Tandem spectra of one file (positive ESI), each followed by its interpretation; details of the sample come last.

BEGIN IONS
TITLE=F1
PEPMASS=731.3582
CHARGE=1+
72.081 42 C4H10N+
86.097 48 C5H12N+
102.055 61 C4H8NO2+
115.050 79 C4H7N2O2+
130.050 30 C5H8NO3+
157.134 28 C8H17N2O+
183.113 51 C9H15N2O2+
185.129 24 C9H17N2O2+
187.072 51 C7H11N2O4+
201.087 66 C8H13N2O4+
201.124 59 C9H17N2O3+
211.108 44 C10H15N2O3+
244.093 100 C9H14N3O5+
258.109 34 C10H16N3O5+
268.130 28 C12H18N3O4+
315.130 52
325.152 24
454.194 25
END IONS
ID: Likely formula C30H50N8O13 ([M+H]+, ion C30H51N8O13+). Class: Polypeptides. Confidence 0.84. Observed at 2.2 min.

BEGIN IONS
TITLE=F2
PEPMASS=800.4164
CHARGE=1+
70.065 45 C4H8N+
84.045 26 C4H6NO+
101.071 100 C4H9N2O+
115.087 10 C5H11N2O+
141.102 22 C7H13N2O+
169.097 7 C8H13N2O2+
183.112 6 C9H15N2O2+
198.123 8 C9H16N3O2+
217.119 10 C9H17N2O4+
226.119 55 C10H16N3O3+
279.143 5
285.909 6
297.156 17
297.193 6 C14H25N4O3+
325.187 19
368.230 6
396.227 8
566.293 9
END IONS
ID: Ion formula probably C34H58N9O13+. Confidence 0.59. Observed at 2.1 min.

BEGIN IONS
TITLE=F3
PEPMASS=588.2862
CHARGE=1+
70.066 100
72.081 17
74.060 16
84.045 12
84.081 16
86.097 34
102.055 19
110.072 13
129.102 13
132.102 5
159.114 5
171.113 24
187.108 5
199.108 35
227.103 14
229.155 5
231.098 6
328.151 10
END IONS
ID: By mass alone: 159.114 C7H15N2O2+, 110.072 C5H8N3+, 102.055 C4H8NO2+, 86.097 C5H12N+, 84.081 C5H10N+, 84.045 C4H6NO+, 74.060 C3H8NO+, 72.081 C4H10N+, 70.066 C4H8N+. Candidate ion formulas, none certain: C37H38N3O4+, score 0.19. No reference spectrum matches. Observed at 2.1 min.

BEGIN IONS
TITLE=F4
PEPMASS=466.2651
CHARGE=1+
70.066 91 C4H8N+
72.081 29 C4H10N+
74.060 14 C3H8NO+
84.045 15 C4H6NO+
84.081 22 C5H10N+
86.097 45 C5H12N+
110.072 54 C5H8N3+
120.081 40 C8H10N+
129.103 18
136.076 30 C8H10NO+
199.109 17 C9H15N2O3+
203.103 12 C8H15N2O4+
209.140 25 C10H17N4O+
217.134 13 C13H17N2O+
237.136 20
310.174 12 C13H25N3NaO4+ (C7H12N2O2 lost)
367.196 100 C15H28N4NaO5+ (C5H9NO lost)
466.267 92 C20H37N5NaO6+ precursor
END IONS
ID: Likely formula C20H37N5O6 ([M+Na]+, ion C20H37N5NaO6+). Confidence 0.74. Observed at 2.1 min.

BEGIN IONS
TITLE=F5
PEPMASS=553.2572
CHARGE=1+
70.066 24 C4H8N+
72.081 15 C4H10N+
84.045 7 C4H6NO+
84.081 24 C5H10N+
86.097 27 C5H12N+
102.055 14 C4H8NO2+
110.072 100 C5H8N3+
120.081 62 C8H10N+
129.102 27
136.076 23 C8H10NO+
155.093 22 C6H11N4O+
186.088 5 C7H12N3O3+
226.081 7
249.099 15 C11H13N4O3+
249.123 6 C13H17N2O3+
266.125 22 C11H16N5O3+
285.156 7 C12H21N4O4+
422.216 8 C18H28N7O5+ (C5H9NOS lost)
END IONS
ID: Likely formula C23H38N8O7S ([M+H-H2O]+, ion C23H37N8O6S+). A better scan would help confirm this. Confidence 0.74. Observed at 2.1 min.
Chance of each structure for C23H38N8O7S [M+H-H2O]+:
CSCCC(NC(=O)C(Cc1cnc[nH]1)NC(=O)C(CCC(N)=O)NC(=O)CNC(=O)C(N)C(C)C)C(=O)O (in silico): 6%
CSCCC(NC(=O)C(NC(=O)CNC(=O)C(CCC(N)=O)NC(=O)C(N)Cc1cnc[nH]1)C(C)C)C(=O)O: 5%
not listed: 89%

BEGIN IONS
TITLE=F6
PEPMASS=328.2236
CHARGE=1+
70.066 100 C4H8N+
72.081 20 C4H10N+
84.045 8 C4H6NO+
84.081 8 C5H10N+
86.097 32 C5H12N+
110.072 12 C5H8N3+
120.081 4
129.102 7
169.134 11 C9H17N2O+ (C7H13NO3 lost)
183.149 6 C10H19N2O+ (C6H11NO3 lost)
197.129 10 C10H17N2O2+ (C6H13NO2 lost)
211.144 5 C11H19N2O2+ (C5H11NO2 lost)
215.140 45 C10H19N2O3+ (C6H11NO lost)
229.155 72 C11H21N2O3+ (C5H9NO lost)
328.224 11 C16H30N3O4+ precursor
END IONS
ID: Tentatively CCC(C)C(NC(=O)C1CCCN1C(=O)C(N)C(C)C)C(=O)O or a related isomer (C16H29N3O4, [M+H]+). Confidence 0.52. Observed at 2.1 min.
Chance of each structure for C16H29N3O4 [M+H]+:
CCC(C)C(NC(=O)C1CCCN1C(=O)C(N)C(C)C)C(=O)O: 32%
Diprotin B, CC(C)CC(NC(=O)C1CCCN1C(=O)C(N)C(C)C)C(=O)O: 21%
Ile-Pro-Val, CCC(C)C(N)C(=O)N1CCCC1C(=O)NC(C(=O)O)C(C)C: 4%
not listed: 43%

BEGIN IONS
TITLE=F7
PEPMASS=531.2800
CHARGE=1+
70.066 61 C4H8N+
72.081 37 C4H10N+
84.045 37 C4H6NO+
84.081 18 C5H10N+
86.097 59 C5H12N+
101.071 92 C4H9N2O+
110.071 19 C5H8N3+
136.076 100 C8H10NO+
145.061 18 C5H9N2O3+
172.071 27 C6H10N3O3+
173.056 34 C6H9N2O4+
183.113 16 C9H15N2O2+
190.083 24 C6H12N3O4+
244.166 26 C11H22N3O3+
265.119 34
283.104 25
293.113 16 C14H17N2O5+
301.114 56 C11H17N4O6+
END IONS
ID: Ion formula probably C22H39N6O9+. A better scan would help confirm this. Confidence 0.55. Observed at 2.0 min.

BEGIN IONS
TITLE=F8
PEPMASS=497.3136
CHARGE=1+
70.066 55 C4H8N+
72.081 24 C4H10N+
84.081 37 C5H10N+
86.097 45 C5H12N+
98.097 14 C6H12N+
107.049 14 C7H7O+
110.072 56 C5H8N3+
112.112 45 C7H14N+
120.081 8 C8H10N+
129.103 19
129.139 33 C7H17N2+
136.076 19 C8H10NO+
147.044 23 C9H7O2+
155.118 16 C8H15N2O+
204.103 17 C12H14NO2+
362.244 23 C20H32N3O3+ (C8H9NO lost)
377.255 36 C20H33N4O3+ (C8H8O lost)
497.315 100 C28H41N4O4+ precursor
END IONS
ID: Likely formula C28H40N4O4 ([M+H]+, ion C28H41N4O4+). A better scan would help confirm this. Confidence 0.84. Observed at 2.1 min.
Chance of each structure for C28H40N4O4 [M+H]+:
O=C1CC(c2ccc(O)cc2)NCCCNCCCCN(C(=O)CCc2ccc(O)cc2)CCCN1 (in silico): 16%
not listed: 84%

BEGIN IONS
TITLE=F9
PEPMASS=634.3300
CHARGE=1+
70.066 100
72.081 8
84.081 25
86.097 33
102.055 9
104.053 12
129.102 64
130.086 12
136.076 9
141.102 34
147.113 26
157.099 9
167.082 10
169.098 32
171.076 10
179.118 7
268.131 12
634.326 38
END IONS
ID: By mass alone: 171.076 C7H11N2O3+, 169.098 C8H13N2O2+, 167.082 C8H11N2O2+, 147.113 C6H15N2O2+, 141.102 C7H13N2O+, 136.076 C8H10NO+, 130.086 C6H12NO2+, 102.055 C4H8NO2+, 86.097 C5H12N+, 84.081 C5H10N+, 72.081 C4H10N+, 70.066 C4H8N+. Candidate ion formulas, none certain: C27H48N5O12+, score 0.10. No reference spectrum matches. Observed at 2.1 min.

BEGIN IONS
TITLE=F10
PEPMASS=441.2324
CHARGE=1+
70.066 30 C4H8N+
72.081 10 C4H10N+
84.045 5 C4H6NO+
84.081 7 C5H10N+
86.097 18 C5H12N+
110.072 12 C5H8N3+
116.071 9 C5H10NO2+
129.102 4
136.076 8 C8H10NO+
177.055 21 C10H9O3+
185.054 6 C5H10N2NaO4+
211.070 6 C7H12N2NaO4+
229.080 26 C7H14N2NaO5+
284.122 8 C10H19N3NaO5+ (C8H15NO2 lost)
298.138 7 C11H21N3NaO5+ (C7H13NO2 lost)
310.138 6 C12H21N3NaO5+ (C6H13NO2 lost)
328.149 58 C12H23N3NaO6+ (C6H11NO lost)
441.233 100 C18H34N4NaO7+ precursor
END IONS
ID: Ion formula probably C18H34N4NaO7+. Confidence 0.51. Observed at 2.1 min.

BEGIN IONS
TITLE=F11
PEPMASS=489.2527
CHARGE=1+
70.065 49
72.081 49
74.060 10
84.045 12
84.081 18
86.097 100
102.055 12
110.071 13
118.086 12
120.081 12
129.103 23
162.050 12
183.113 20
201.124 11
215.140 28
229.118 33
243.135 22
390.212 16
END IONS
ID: By mass alone: 120.081 C8H10N+, 118.086 C5H12NO2+, 110.071 C5H8N3+, 102.055 C4H8NO2+, 86.097 C5H12N+, 84.081 C5H10N+, 84.045 C4H6NO+, 74.060 C3H8NO+, 72.081 C4H10N+, 70.065 C4H8N+. No confident formula. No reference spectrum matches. Observed at 2.0 min.

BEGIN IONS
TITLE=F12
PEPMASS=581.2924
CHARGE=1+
70.066 55 C4H8N+
72.081 16 C4H10N+
84.081 9 C5H10N+
86.096 29 C5H12N+
101.071 6 C4H9N2O+
110.071 25 C5H8N3+
120.081 14 C8H10N+
129.103 9
136.076 36 C8H10NO+
143.082 8 C6H11N2O2+
201.123 7 C9H17N2O3+
225.121 15
296.159 36
308.123 21
326.133 8
397.170 23 C12H25N6O9+ (C14H16 lost)
510.253 35
581.293 100 C26H41N6O9+ precursor
END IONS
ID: Ion formula probably C26H41N6O9+. Another ion of the same compound would help confirm this. Confidence 0.72. Observed at 2.1 min.

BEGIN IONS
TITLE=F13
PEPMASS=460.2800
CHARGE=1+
70.066 24 C4H8N+
72.081 100 C4H10N+
74.060 10 C3H8NO+
84.045 6 C4H6NO+
84.081 9 C5H10N+
86.097 74 C5H12N+
101.071 5
110.071 9
129.103 13
159.077 22
173.129 5
185.165 7
201.124 5
203.139 18
213.124 9
215.140 5
242.150 5
258.145 31
END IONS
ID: Ion formula probably C21H44NNaO6P+. The call may need more than this one scan. Confidence 0.66. Observed at 2.0 min.

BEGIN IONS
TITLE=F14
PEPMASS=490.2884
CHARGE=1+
70.066 16 C4H8N+
72.081 22 C4H10N+
74.060 12 C3H8NO+
84.045 8 C4H6NO+
84.081 8 C5H10N+
86.097 100 C5H12N+
110.071 8 C5H8N3+
129.102 8
130.087 9 C6H12NO2+
143.118 33 C7H15N2O+
171.113 16 C8H15N2O2+
185.093 11 C8H13N2O3+
201.124 12 C9H17N2O3+
207.098 9 C7H15N2O5+
215.140 10 C10H19N2O3+
242.114 14 C10H16N3O4+
260.124 9 C10H18N3O5+
345.214 7 C15H29N4O5+ (C6H11NO3 lost)
END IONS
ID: Likely formula C21H39N5O8 ([M+H]+, ion C21H40N5O8+). Confidence 0.87. Observed at 2.2 min.

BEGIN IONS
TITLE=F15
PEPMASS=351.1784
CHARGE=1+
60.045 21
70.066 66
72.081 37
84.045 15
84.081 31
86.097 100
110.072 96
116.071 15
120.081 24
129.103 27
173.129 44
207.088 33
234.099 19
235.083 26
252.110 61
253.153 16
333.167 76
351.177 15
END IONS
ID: Neutral losses: H2O to 333.167. Candidate ion formulas, none certain: C15H23N6O4+, score 0.67. Top candidate: [M+H]+ of C15H22N6O4. If C15H23N6O4+: peaks explained: 333.167 C15H21N6O3+, 252.110 C10H14N5O3+, 235.083 C10H11N4O3+, 234.099 C10H12N5O2+, 207.088 C9H11N4O2+, 173.129 C8H17N2O2+, 120.081 C8H10N+, 116.071 C5H10NO2+, 110.072 C5H8N3+, 86.097 C5H12N+, 84.081 C5H10N+, 84.045 C4H6NO+, 72.081 C4H10N+, 70.066 C4H8N+, 60.045 C2H6NO+. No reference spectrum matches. Observed at 2.0 min.

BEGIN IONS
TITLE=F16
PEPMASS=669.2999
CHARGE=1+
70.066 97 C4H8N+
83.061 4
86.097 20 C5H12N+
110.072 100 C5H8N3+
120.081 13 C8H10N+
136.076 4
141.103 30 C7H13N2O+
162.103 19 C9H12N3+
166.098 11 C8H12N3O+
169.098 25 C8H13N2O2+
217.109 11 C11H13N4O+
235.120 100 C11H15N4O2+
260.151 13 C13H18N5O+
284.125 48
288.146 83
633.279 10 C31H37N8O7+ (2 H2O lost)
651.288 6 C31H39N8O8+ (H2O lost)
669.305 12 C31H41N8O9+ precursor
END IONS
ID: Ion formula probably C31H41N8O9+. Confidence 0.64. Observed at 2.2 min.

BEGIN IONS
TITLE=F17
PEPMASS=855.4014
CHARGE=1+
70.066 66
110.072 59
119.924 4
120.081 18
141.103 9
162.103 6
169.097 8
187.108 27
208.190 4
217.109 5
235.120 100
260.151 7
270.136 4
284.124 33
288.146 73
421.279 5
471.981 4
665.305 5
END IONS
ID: By mass alone: 169.097 C8H13N2O2+, 162.103 C9H12N3+, 141.103 C7H13N2O+, 120.081 C8H10N+, 110.072 C5H8N3+, 70.066 C4H8N+. No confident formula. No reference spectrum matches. Observed at 2.2 min.

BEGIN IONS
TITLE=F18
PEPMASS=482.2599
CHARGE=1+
70.066 26 C4H8N+
72.081 10 C4H10N+
84.045 7 C4H6NO+
84.081 11 C5H10N+
86.097 17 C5H12N+
110.072 20 C5H8N3+
120.081 11 C8H10N+
129.103 8
136.076 18 C8H10NO+
205.118 6 C8H17N2O4+
251.104 11
254.111 18 C9H17N3NaO4+
298.138 16 C11H21N3NaO5+ (C9H16N2O2 lost)
365.216 12 C16H30N4NaO4+ (C4H7NO3 lost)
367.196 19 C15H28N4NaO5+ (C5H9NO2 lost)
411.223 29
438.232 12 C18H33N5NaO6+ (C2H4O lost)
482.260 100 C20H37N5NaO7+ precursor
END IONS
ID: Likely formula C20H37N5O7 ([M+Na]+, ion C20H37N5NaO7+). Another ion of the same compound would help confirm this. Confidence 0.80. Observed at 2.1 min.

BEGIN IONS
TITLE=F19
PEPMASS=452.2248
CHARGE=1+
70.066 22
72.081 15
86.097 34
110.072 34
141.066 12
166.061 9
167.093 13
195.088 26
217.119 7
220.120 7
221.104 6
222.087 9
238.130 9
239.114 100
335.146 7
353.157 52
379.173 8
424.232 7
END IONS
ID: By mass alone: 167.093 C7H11N4O+, 141.066 C6H9N2O2+, 110.072 C5H8N3+, 86.097 C5H12N+, 72.081 C4H10N+, 70.066 C4H8N+. No confident formula. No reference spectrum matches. Observed at 2.2 min.

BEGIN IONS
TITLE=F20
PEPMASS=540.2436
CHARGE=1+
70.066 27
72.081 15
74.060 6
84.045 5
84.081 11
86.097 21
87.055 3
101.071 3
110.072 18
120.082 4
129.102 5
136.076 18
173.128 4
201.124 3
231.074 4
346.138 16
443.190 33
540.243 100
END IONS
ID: By mass alone: 136.076 C8H10NO+, 120.082 C8H10N+, 110.072 C5H8N3+, 101.071 C4H9N2O+, 87.055 C3H7N2O+, 86.097 C5H12N+, 84.081 C5H10N+, 84.045 C4H6NO+, 74.060 C3H8NO+, 72.081 C4H10N+, 70.066 C4H8N+. No confident formula. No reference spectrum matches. Observed at 2.1 min.

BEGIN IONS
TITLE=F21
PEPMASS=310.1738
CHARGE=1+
70.066 29 C4H8N+
72.081 13 C4H10N+
84.045 8 C4H6NO+
84.081 18 C5H10N+
86.097 34 C5H12N+
110.072 12 C5H8N3+
120.081 12 C8H10N+ (C5H15N2NaO4 lost)
129.103 13
130.086 5 C6H12NO2+ (C7H13N2NaO2 lost)
136.076 11 C8H10NO+ (C5H15N2NaO3 lost)
145.029 11 C9H5O2+ (C4H20N3NaO2 lost)
147.113 8 C6H15N2O2+ (C7H10NNaO2 lost)
177.055 46
178.058 13
197.090 52 C7H14N2NaO3+ (C6H11NO lost)
211.106 25 C8H16N2NaO3+ (C5H9NO lost)
213.124 8 C10H17N2O3+ (C3H8NNaO lost)
310.174 100 C13H25N3NaO4+ precursor
END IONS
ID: Likely formula C13H25N3O4 ([M+Na]+, ion C13H25N3NaO4+). Confidence 0.77. Observed at 2.1 min.

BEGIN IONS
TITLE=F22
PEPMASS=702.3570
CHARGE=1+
70.066 75 C4H8N+
72.081 10 C4H10N+
84.045 9 C4H6NO+
84.081 10 C5H10N+
86.097 37 C5H12N+
110.071 14 C5H8N3+
129.103 9
183.149 8 C10H19N2O+
217.119 11
298.174 9
345.169 8
375.138 9
446.216 12
545.248 12
589.274 28
658.322 11
684.349 8
702.357 100 C30H49N9NaO9+ precursor
END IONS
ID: Likely formula C30H49N9O9 ([M+Na]+, ion C30H49N9NaO9+). Another ion of the same compound would help confirm this. Confidence 0.78. Observed at 2.2 min.

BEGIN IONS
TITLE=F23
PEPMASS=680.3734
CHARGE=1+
70.066 30 C4H8N+
86.097 8 C5H12N+
110.071 21 C5H8N3+
120.081 3
122.071 4
166.061 5 C7H8N3O2+
167.093 9
195.088 25 C8H11N4O2+
222.088 13 C10H12N3O3+
229.155 18 C11H21N2O3+
239.114 100 C10H15N4O3+
252.110 4 C10H14N5O3+
291.121 4
335.145 5 C13H23N2O8+
353.157 48
379.173 10
424.231 12
452.227 49
END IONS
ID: Likely formula C30H49N9O9 ([M+H]+, ion C30H50N9O9+). Confidence 0.84. Observed at 2.2 min.

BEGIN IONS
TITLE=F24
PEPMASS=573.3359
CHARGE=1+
70.066 53 C4H8N+
72.081 15 C4H10N+
74.061 10 C3H8NO+
84.081 14 C5H10N+
86.097 100 C5H12N+
102.055 5 C4H8NO2+
112.087 5 C5H10N3+
116.071 12 C5H10NO2+
129.102 13
133.061 5 C4H9N2O3+
158.093 15 C6H12N3O2+
175.119 33 C6H15N4O2+
177.055 5 C10H9O3+
185.092 30 C8H13N2O3+
187.108 5 C8H15N2O3+
215.139 16 C10H19N2O3+
259.140 10 C10H19N4O4+
573.337 92 C24H45N8O8+ precursor
END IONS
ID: Ion formula probably C24H45N8O8+. Confidence 0.64. Observed at 2.1 min.

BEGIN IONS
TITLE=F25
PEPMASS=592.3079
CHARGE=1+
70.066 13 C4H8N+
72.081 6 C4H10N+
84.045 2 C4H6NO+
84.081 3 C5H10N+
86.097 9 C5H12N+
101.071 5 C4H9N2O+
110.072 2
129.102 5
143.118 4 C7H15N2O+
279.143 6 C11H20N4NaO3+
307.139 4
325.149 10 C12H22N4NaO5+
337.149 2
350.181 29
396.186 23 C15H27N5NaO6+ (C10H16N2O2 lost)
493.240 57
494.242 5
592.308 100 C25H43N7NaO8+ precursor
END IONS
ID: Ion formula probably C25H43N7NaO8+. Confidence 0.59. Observed at 2.1 min.

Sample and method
Sample origin: Mus musculus
Acquired on: Q Exactive
Preparation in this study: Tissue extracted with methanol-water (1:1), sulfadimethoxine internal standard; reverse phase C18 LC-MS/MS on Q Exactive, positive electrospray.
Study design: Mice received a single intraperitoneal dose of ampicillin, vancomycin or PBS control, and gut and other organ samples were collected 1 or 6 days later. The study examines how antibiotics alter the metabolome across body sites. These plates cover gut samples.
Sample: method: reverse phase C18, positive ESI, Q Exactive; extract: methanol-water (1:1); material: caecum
Project: ABX 3D Mouse Plates 1-16
Repository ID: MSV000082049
